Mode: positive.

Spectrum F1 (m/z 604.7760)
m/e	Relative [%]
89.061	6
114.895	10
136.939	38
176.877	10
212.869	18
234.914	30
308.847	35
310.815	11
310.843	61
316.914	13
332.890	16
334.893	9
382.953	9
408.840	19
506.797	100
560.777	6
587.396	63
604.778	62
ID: Likely inorganic or metal-containing ion. Estimated probability 0.80. RT = 0.4 min

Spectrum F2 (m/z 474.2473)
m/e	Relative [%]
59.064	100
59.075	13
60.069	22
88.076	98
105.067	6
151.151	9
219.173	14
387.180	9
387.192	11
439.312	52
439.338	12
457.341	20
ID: Best ion formula, uncertain: C27H32N5O3+. RT = 0.6 min

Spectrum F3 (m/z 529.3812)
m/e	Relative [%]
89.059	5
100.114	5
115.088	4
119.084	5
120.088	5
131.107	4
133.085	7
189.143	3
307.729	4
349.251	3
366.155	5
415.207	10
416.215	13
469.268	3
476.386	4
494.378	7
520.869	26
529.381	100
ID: By mass alone: 115.088 C5H11N2O+, 89.059 C4H9O2+. Possible markers: 89.059 (polyethylene glycol unit). RT = 0.8 min

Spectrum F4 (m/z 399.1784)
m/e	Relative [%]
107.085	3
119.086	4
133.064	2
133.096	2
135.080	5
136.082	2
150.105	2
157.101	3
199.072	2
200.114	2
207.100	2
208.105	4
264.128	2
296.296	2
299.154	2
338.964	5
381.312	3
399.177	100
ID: The ion is C18H32KO7+. This ion alone may not settle the call. RT = 1.2 min

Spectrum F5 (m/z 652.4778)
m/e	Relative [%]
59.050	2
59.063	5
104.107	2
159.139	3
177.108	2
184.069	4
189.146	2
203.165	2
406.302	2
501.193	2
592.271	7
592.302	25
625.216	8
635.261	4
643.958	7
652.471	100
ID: By mass alone: 159.139 C9H19O2+, 104.107 C5H14NO+, 59.050 C3H7O+. RT = 1.3 min

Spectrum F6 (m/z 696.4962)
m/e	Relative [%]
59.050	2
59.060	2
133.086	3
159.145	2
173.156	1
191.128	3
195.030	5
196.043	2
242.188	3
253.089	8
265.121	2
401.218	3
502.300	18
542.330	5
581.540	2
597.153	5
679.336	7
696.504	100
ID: By mass alone: 59.060 C2H7N2+, 59.050 C3H7O+. RT = 1.3 min

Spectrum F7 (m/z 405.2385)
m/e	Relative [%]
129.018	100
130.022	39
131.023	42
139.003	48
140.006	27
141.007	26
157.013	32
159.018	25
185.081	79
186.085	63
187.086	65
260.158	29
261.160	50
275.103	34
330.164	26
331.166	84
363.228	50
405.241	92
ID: Losses from the precursor: C2H2O to 363.228. RT = 1.6 min

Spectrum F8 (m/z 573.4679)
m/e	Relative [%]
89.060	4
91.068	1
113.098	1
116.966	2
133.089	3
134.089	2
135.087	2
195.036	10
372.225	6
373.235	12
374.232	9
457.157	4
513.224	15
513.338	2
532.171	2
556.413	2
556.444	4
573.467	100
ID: Losses from the precursor: NH3 to 556.444. By mass alone: 89.060 C4H9O2+. Possible markers: 89.060 (polyethylene glycol unit). RT = 2.1 min

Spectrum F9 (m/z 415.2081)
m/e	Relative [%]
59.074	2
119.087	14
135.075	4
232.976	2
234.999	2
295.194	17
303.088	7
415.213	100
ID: Best ion formula, uncertain: C22H32NaO6+. RT = 2.2 min

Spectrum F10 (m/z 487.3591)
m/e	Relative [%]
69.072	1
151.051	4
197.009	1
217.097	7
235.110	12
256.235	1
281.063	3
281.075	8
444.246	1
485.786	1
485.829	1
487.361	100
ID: The ion is C25H52NaO7+. This ion alone may not settle the call. RT = 2.2 min

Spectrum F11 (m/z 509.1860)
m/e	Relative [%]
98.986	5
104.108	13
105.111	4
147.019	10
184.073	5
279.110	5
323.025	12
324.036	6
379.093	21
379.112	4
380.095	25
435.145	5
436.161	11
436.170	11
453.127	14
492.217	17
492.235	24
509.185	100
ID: Losses from the precursor: C4H8 to 453.127. By mass alone: 104.108 C5H14NO+. Possible markers: 104.108 (choline). RT = 2.2 min

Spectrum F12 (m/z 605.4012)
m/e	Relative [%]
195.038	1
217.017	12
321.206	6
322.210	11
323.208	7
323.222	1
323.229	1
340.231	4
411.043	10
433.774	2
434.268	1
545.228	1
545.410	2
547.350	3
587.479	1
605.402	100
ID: Best ion formula, uncertain: C30H62KO9+. This ion alone may not settle the call. RT = 2.5 min

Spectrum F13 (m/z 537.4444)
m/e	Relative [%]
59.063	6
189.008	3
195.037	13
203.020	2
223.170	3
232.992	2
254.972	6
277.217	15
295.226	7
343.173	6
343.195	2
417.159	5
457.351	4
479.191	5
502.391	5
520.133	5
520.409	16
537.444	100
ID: Best ion formula, uncertain: C28H61N2O7+. This ion alone may not settle the call. RT = 2.6 min

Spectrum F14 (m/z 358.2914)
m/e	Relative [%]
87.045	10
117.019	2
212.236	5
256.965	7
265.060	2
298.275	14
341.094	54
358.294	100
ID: Best ion formula, uncertain: C20H40NO4+. RT = 2.9 min

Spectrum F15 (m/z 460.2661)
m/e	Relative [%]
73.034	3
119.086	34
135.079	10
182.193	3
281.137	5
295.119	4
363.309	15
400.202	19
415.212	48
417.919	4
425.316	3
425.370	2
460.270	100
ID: Losses from the precursor: C2H7N to 415.212. By mass alone: 119.086 C9H11+. RT = 2.9 min

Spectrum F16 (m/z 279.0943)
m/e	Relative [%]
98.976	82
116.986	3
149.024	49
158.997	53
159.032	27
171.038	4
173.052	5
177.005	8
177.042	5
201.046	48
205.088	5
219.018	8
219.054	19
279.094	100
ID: The ion is C18H16OP+. Much of the strong signal is not assigned to this ion. RT = 3.6 min

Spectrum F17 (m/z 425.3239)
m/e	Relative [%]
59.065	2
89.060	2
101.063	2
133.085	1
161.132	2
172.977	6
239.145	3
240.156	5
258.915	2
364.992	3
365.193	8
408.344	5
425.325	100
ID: Best ion formula, uncertain: C23H46NaO5+. This ion alone may not settle the call. RT = 3.6 min

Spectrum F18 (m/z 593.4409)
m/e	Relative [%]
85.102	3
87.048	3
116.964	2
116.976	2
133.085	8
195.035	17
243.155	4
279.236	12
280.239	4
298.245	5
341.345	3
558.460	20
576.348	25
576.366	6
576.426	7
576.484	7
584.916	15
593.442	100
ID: Best ion formula, uncertain: C35H61O7+. A better scan would help confirm this. RT = 3.7 min

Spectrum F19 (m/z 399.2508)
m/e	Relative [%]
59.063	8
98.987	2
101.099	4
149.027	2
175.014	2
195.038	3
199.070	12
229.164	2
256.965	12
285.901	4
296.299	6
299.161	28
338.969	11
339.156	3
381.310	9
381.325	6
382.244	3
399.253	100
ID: Best ion formula, uncertain: C18H40O7P+. This spectrum alone may not be enough to confirm it. RT = 3.8 min

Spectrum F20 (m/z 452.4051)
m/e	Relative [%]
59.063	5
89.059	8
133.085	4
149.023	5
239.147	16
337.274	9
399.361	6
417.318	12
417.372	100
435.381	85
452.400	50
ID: Losses from the precursor: NH3 to 435.381. By mass alone: 89.059 C4H9O2+. RT = 4.1 min

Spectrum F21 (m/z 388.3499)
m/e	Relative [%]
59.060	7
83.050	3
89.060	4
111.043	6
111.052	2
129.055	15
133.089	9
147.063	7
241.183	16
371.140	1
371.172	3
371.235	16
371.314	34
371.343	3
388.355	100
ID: By mass alone: 89.060 C4H9O2+, 83.050 C5H7O+, 59.060 C2H7N2+. RT = 5.5 min

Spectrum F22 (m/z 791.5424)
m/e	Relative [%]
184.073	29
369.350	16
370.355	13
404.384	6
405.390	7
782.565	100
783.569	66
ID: Best ion formula, uncertain: C43H78NNaO8P+. The selected precursor is its M+1 isotope peak. RT = 6.1 min

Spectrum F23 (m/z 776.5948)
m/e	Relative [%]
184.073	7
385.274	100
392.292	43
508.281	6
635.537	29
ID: Best ion formula, uncertain: C44H84NNaO6P+. This ion alone may not settle the call. Estimated probability 0.58. RT = 7.2 min.
Annotated peaks: m/z 508.281 C25H44NNaO6P+

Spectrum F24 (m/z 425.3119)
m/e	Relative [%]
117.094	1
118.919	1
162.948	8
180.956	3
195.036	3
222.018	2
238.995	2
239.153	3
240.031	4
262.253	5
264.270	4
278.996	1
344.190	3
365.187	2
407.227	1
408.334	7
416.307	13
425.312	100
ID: No confident match or formula. RT = 7.5 min

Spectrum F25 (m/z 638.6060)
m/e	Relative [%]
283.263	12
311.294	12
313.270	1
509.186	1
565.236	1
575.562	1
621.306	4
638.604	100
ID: Best ion formula, uncertain: C40H80NO4+. Estimated probability 0.62. RT = 7.7 min.
Annotated peaks: m/z 638.604 C40H80NO4+ (precursor); m/z 311.294 C20H39O2+; m/z 283.263 C18H35O2+

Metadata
Organism or sample type: Homo sapiens
Study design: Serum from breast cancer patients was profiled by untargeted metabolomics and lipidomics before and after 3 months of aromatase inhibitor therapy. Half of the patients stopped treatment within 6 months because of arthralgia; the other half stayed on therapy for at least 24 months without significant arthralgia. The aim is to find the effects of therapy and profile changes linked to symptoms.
Treatment: before aromatase inhibitor therapy
Clinical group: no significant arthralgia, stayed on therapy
Method: positive mode
Time: baseline
Material: serum
Data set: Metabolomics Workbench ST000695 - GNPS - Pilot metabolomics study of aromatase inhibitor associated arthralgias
